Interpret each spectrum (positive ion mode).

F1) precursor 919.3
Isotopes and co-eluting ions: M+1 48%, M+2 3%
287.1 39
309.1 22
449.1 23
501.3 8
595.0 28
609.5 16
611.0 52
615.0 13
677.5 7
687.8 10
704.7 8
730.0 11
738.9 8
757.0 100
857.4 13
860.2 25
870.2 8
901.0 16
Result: Best ion formula, uncertain: C42H47O23+. RT 1187 s. CE 35.

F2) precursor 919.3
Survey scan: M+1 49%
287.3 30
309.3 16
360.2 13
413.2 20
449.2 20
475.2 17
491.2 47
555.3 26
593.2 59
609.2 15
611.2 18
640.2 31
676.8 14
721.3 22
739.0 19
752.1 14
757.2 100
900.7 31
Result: Best ion formula, uncertain: C42H47O23+. Confidence 0.56. RT 1189 s. CE 35.

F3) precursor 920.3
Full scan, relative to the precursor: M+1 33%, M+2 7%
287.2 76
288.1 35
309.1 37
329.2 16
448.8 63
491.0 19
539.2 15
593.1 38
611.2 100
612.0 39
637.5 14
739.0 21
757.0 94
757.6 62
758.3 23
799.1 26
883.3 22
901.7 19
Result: Best ion formula, uncertain: C42H47O23+. The selected precursor is its M+1 isotope peak. RT 1189 s. CE 35.

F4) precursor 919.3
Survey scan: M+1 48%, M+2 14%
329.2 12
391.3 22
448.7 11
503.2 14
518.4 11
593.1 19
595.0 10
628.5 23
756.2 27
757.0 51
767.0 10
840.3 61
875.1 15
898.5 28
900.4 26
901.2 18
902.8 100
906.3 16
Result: Best ion formula, uncertain: C42H47O23+. A better scan would help confirm this. RT 1190 s. CE 35.

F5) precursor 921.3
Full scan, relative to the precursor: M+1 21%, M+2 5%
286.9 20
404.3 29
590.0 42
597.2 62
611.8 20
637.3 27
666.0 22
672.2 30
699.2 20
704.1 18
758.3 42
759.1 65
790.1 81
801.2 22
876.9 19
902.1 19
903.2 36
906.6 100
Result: Best ion formula, uncertain: C42H47O23+. The selected precursor is its M+2 isotope peak. RT 1191 s. CE 35.

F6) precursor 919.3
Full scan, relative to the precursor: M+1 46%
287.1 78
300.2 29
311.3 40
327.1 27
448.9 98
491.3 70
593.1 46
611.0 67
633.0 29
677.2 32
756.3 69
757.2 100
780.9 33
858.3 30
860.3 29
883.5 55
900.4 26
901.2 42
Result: Best ion formula, uncertain: C42H47O23+. A better scan would help confirm this. RT 1192 s. CE 35.

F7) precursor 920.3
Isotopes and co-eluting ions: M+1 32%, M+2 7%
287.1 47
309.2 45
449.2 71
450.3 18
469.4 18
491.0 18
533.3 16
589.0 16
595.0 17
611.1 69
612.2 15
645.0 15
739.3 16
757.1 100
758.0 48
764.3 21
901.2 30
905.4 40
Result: Best ion formula, uncertain: C42H47O23+. The selected precursor is its M+1 isotope peak. RT 1193 s. CE 35.

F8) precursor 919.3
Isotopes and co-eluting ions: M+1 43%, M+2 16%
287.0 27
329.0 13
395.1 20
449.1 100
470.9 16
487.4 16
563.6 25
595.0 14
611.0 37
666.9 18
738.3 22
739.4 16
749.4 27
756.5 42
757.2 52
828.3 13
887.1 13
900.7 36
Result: C42H47O23+; most likely C42H47O23 as [M]+. No structure assigned. Confidence 0.74. RT 1194 s. CE 35.
Structure candidates, most likely first: Cyanidin 3-(6''-p-coumarylsophoroside)-5-glucoside, O=C(C=Cc1ccc(O)cc1)OCC1OC(Oc2cc3c(OC4OC(CO)C(O)C(O)C4O)cc(O)cc3[o+]c2-c2ccc(O)c(O)c2)C(OC2OC(CO)C(O)C(O)C2O)C(O)C1O as [M]+: 8%; COc1cc(C=CC(=O)OCC2OC(OC3C(Oc4c(-c5ccc(O)c(O)c5)oc5cc(OC6OC(C)C(O)C(O)C6O)cc(O)c5c4=O)OCC(O)C3O)C(O)C(O)C2O)ccc1O as [M+H]+: 8%; O=C(C=Cc1ccc(O)cc1)OCC1OC(OC2C(Oc3cc4c(OC5OC(CO)C(O)C(O)C5O)cc(O)cc4[o+]c3-c3ccc(O)c(O)c3)OC(CO)C(O)C2O)C(O)C(O)C1O as [M]+: 6%; COc1cc(C=CC(=O)OCC2OC(Oc3cc4c(OC5OC(CO)C(O)C(O)C5O)cc(O)cc4[o+]c3-c3ccc(O)c(O)c3)C(OC3OCC(O)C(O)C3O)C(O)C2O)ccc1O as [M]+: 6%; Cyanidin 3-(4'''-caffeylrutinoside)-5-glucoside, CC1OC(OCC2OC(Oc3cc4c(OC5OC(CO)C(O)C(O)C5O)cc(O)cc4[o+]c3-c3ccc(O)c(O)c3)C(O)C(O)C2O)C(O)C(O)C1OC(=O)C=Cc1ccc(O)c(O)c1 as [M]+: 4%; none of these: 68%

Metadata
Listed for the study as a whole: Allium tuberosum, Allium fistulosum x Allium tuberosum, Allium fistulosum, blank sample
Instrument: LTQ-FT (Thermo Fisher Scientific)
Sample: organism: Allium fistulosum x Allium tuberosum; cultivar: Nakamidori; tissue: leaf
Dataset: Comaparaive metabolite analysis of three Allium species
